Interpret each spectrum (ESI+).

{"Title": "S1", "Precursor": 1097.2361, "PrecursorCharge": "1+", "peak_list": [[303.0557,60,"C8H15O12+"],[324.0271,21],[331.1063,139],[487.0856,97],[633.1425,1000,"C36H25O11+"],[634.1448,281],[635.1569,21]]}
Result: Best ion formula, uncertain: C50H49O28+. This ion alone may not settle the call. (p = 0.66). Retention 2.6 min.

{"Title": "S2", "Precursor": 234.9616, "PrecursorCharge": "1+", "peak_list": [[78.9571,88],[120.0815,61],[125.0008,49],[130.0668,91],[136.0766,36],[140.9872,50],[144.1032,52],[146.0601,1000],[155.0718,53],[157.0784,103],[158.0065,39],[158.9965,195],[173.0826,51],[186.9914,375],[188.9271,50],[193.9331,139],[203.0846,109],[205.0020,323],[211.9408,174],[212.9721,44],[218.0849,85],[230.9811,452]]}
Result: No formula scored well. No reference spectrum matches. Retention 0.6 min.

{"Title": "S3", "Precursor": 449.1400, "PrecursorCharge": "1+", "peak_list": [[119.0495,46,"C8H7O+"],[121.0287,42,"C7H5O2+"],[121.0650,37],[137.0489,40],[149.0598,103,"C9H9O2+"],[151.0753,47,"C9H11O2+"],[153.0565,37],[155.0704,57,"C8H11O3+"],[167.0704,40],[177.0546,94,"C10H9O3+"],[179.0707,37],[181.0370,72],[181.0859,75,"C10H13O3+"],[196.0604,296,"C9H10NO4+"],[197.0647,38],[205.0858,42,"C12H13O3+"],[209.0808,281,"C11H13O4+"],[224.0553,1000,"C10H10NO5+"],[225.0587,139],[242.0696,86],[287.0546,116,"C15H11O6+"],[433.2080,62]]}
Result: C17H25N2O12+; most likely C17H21NO12 as [M+NH4]+. No structure assigned. (p = 0.84). Retention 2.2 min.

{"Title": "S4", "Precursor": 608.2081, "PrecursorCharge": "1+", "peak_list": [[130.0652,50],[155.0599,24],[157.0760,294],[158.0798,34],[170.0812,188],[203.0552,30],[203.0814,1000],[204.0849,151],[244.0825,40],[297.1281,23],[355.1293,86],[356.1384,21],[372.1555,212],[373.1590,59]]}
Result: Small ions: 157.0760 C10H9N2+. Ranked ion formulas (unconfirmed): C23H40NNaO14P+ 0.17. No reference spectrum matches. Retention 2.3 min.

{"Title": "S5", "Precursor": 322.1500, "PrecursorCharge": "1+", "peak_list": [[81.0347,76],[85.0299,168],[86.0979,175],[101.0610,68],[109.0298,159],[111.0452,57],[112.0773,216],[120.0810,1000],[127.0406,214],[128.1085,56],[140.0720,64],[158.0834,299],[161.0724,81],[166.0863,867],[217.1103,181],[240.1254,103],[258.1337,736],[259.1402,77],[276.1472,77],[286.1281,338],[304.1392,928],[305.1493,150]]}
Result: Precursor loses H2O to 304.1392, CH2O2 + H2O to 258.1337. Ranked ion formulas (unconfirmed): C13H24NO8+ 0.94. Top candidate: [M+H]+ of C13H23NO8. If C13H24NO8+: assigned ions: 304.1392 C13H22NO7+, 286.1281 C13H20NO6+, 258.1337 C12H20NO5+, 166.0863 C9H12NO2+, 120.0810 C8H10N+, 111.0452 C6H7O2+, 81.0347 C5H5O+. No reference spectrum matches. Retention 0.7 min.

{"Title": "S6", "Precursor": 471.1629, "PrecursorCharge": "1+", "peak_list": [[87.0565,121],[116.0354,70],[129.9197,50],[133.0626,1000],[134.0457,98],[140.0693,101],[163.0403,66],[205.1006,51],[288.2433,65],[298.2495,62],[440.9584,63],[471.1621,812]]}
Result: Best ion formula, uncertain: C20H32KO10+. This ion alone may not settle the call. Much of the strong signal is not assigned to this ion. Retention 0.7 min.

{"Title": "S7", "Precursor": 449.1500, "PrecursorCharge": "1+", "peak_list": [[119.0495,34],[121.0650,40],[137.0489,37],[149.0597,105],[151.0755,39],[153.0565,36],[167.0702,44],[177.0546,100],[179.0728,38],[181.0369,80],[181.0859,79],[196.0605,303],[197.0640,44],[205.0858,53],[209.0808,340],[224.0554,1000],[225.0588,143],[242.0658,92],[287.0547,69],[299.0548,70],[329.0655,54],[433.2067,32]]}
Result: Ranked ion formulas (unconfirmed): C20H25N4O6S+ 0.08. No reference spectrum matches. Retention 2.3 min.

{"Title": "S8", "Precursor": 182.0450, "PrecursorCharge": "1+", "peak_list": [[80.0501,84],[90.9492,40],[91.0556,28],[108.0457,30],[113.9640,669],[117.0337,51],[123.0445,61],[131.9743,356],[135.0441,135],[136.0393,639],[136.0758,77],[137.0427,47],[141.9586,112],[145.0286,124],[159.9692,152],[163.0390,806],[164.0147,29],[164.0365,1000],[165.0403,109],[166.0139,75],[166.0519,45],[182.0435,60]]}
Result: C8H8NO4+; most likely C8H7NO4 as [M+H]+. No structure assigned. Much of the strong signal is not assigned to this ion. Retention 1.6 min.

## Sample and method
Organism or sample type: Zea mays
Acquired on: Q-Exactive
Study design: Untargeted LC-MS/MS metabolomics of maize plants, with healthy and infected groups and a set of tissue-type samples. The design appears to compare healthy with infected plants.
Method: Q-Exactive LC-MS/MS
Health: healthy
Title: 3D-Maize I
Tags: Maize, Metabolomics, LC-MS/MS
Accession: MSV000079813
